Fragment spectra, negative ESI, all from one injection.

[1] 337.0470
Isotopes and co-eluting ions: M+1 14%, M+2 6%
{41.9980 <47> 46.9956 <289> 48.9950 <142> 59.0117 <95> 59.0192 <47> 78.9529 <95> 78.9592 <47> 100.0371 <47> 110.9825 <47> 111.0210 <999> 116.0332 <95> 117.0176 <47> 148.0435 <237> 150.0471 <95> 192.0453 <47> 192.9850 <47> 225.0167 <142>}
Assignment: Tentative composition C10H14N2O9P-. This scan alone may not settle the call. Elutes at 4.6 min.
Fragment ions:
m/z 78.9592 O3P-
m/z 41.9980 CNO-

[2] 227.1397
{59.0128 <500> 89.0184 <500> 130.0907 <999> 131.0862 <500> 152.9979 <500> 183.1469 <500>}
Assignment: Tentative composition C11H19N2O3-. This scan alone may not settle the call. Some main peaks are unassigned, so the spectrum may be mixed. Elutes at 4.6 min.

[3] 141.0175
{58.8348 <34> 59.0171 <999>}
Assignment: Reads as salt cluster ion (C4H6O4Na-). This scan alone may not settle the call. Elutes at 4.6 min.

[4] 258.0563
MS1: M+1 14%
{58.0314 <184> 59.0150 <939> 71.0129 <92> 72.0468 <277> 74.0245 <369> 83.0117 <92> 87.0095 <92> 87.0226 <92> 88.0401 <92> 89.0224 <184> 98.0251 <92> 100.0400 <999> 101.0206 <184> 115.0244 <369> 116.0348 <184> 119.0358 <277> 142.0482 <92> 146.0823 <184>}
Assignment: Tentative composition C8H15ClNO6-. What was isolated is the M+2 isotope of that ion. Elutes at 4.6 min.

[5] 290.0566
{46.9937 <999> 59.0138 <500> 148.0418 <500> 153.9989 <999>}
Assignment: Tentative composition C9H18Cl2NO5-. This ion alone may not settle the call. Some main peaks are unassigned, so the spectrum may be mixed. Elutes at 4.6 min.

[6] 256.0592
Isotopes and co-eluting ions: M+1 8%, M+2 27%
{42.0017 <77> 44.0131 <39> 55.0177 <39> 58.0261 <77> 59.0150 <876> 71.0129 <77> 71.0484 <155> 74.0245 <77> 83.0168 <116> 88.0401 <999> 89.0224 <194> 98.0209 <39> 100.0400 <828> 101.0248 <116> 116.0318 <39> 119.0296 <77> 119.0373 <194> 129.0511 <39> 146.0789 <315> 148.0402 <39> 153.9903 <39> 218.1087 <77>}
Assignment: Ion C8H15ClNO6-, likely [M+Cl]- of C8H15NO6; structure open. Elutes at 4.6 min.
Fragment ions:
m/z 101.0248 C4H5O3-
m/z 100.0400 C4H6NO2-
m/z 88.0401 C3H6NO2-
m/z 74.0245 C2H4NO2-
m/z 71.0129 C3H3O2-
m/z 59.0150 C2H3O2-
Possible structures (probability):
N-acetylglucosamine, CC(=O)NC1C(O)OC(CO)C(O)C1O as [M+Cl]- (0.22)
N-(2-chloroethyl)-2,3,4,5,6-pentahydroxyhexanamide, O=C(NCCCl)C(O)C(O)C(O)C(O)CO as [M-H]- (0.08)
N-Acetyl-D-Mannosamine, CC(=O)NC(C=O)C(O)C(O)C(O)CO as [M+Cl]- (0.08)
not listed (0.62)

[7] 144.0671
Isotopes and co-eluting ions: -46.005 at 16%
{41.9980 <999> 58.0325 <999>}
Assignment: Ion formula C6H10NO3-; adduct and structure open. This scan alone may not settle the call. Elutes at 4.6 min.
Fragment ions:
m/z 41.9980 CNO-

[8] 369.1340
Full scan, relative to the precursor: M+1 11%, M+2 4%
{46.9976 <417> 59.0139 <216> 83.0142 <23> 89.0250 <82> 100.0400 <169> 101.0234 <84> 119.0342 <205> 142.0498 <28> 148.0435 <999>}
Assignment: Small ions: 89.0250 C3H5O3-, 59.0139 C2H3O2-. Elutes at 4.6 min.

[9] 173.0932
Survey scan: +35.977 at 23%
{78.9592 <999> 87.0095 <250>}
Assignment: Tentative composition C7H13N2O3-. This scan alone may not settle the call. Some main peaks are unassigned, so the spectrum may be mixed. Elutes at 4.6 min.

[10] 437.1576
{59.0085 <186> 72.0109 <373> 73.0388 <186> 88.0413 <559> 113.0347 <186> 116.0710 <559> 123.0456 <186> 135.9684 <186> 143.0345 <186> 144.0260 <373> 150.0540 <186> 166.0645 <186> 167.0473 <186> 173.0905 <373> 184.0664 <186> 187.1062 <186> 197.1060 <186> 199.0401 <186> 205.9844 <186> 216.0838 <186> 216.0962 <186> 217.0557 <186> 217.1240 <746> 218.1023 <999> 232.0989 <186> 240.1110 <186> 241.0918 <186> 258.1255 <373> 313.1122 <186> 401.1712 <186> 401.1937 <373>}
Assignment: Small ions: 116.0710 C5H10NO2-, 113.0347 C4H5N2O2-, 88.0413 C3H6NO2-. The spectrum may be mixed. Elutes at 4.6 min.

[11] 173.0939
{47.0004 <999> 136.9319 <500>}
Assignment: Tentative composition C7H13N2O3-. This scan alone may not settle the call. Elutes at 4.6 min.
Possible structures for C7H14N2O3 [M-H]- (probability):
Theanine, CCNC(=O)CCC(N)C(=O)O (0.23)
not listed (0.77)

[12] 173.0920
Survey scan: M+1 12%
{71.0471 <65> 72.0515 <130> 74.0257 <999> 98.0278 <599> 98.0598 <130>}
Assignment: Tentative composition C7H13N2O3-. Elutes at 4.6 min.
Fragment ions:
m/z 74.0257 C2H4NO2-
Possible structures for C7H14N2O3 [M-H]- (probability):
Theanine, CCNC(=O)CCC(N)C(=O)O (0.30)
not listed (0.70)

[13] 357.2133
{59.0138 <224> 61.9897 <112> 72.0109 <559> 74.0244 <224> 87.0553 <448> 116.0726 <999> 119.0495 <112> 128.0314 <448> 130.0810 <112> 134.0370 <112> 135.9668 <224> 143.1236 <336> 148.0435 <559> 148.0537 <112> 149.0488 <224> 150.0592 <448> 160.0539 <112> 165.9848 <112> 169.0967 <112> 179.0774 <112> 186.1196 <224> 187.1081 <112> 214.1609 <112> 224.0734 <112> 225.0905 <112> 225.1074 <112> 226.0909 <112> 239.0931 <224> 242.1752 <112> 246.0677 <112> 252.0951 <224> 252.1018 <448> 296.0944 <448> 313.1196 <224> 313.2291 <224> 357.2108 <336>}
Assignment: Small ions: 116.0726 C5H10NO2-, 87.0553 C3H7N2O-, 74.0244 C2H4NO2-, 59.0138 C2H3O2-. Possible markers: 74.0244 (glycinate). The spectrum may be mixed. Elutes at 4.6 min.

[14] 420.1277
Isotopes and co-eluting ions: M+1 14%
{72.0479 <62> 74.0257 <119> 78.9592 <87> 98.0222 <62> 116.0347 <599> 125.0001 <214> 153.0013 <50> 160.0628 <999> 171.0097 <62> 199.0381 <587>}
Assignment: Small ions: 116.0347 C4H6NO3-, 74.0257 C2H4NO2-. Elutes at 4.6 min.

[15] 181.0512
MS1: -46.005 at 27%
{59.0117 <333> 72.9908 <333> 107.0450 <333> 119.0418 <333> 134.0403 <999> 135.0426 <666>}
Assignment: Tentative composition C9H9O4-. Some main peaks are unassigned, so the spectrum may be mixed. Elutes at 4.6 min.

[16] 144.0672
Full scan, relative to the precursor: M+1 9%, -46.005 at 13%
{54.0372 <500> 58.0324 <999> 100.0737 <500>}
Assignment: Ion formula C6H10NO3-; adduct and structure open. Some main peaks are unassigned, so the spectrum may be mixed. Elutes at 4.6 min.

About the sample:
Species: Homo sapiens
Instrument: ABI Sciex 6600 TripleTOF
Run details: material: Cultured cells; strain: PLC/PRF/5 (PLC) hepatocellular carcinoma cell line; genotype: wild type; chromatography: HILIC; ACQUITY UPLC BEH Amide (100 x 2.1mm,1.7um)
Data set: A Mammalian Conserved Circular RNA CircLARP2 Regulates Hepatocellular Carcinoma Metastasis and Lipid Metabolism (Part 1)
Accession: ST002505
